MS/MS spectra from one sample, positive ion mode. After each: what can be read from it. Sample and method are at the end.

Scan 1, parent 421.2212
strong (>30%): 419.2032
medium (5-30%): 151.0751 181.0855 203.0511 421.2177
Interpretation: Best ion formula, uncertain: C23H33O7+. This scan alone may not settle the call. Retention 5.0 min.

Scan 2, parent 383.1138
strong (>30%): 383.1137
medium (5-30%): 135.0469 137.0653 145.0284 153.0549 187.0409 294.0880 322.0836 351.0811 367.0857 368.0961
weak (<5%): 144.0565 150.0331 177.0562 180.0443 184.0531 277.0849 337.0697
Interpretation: The ion is C21H19O7+. This scan alone may not settle the call. Retention 5.0 min.

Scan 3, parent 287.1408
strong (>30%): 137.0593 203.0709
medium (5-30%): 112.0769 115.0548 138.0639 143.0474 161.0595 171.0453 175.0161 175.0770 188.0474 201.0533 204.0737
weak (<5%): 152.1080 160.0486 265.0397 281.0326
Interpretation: Best ion formula, uncertain: C19H20NaO+. This ion alone may not settle the call. Some main peaks are unassigned, so the spectrum may be mixed. Retention 5.3 min.

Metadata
Source given for the study: food metagenome
Instrument: maXis
Extract: ethanol
Material: food and beverage
Method: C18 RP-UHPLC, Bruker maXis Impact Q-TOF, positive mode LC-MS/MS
Study: Global Foodomics dataset 3500
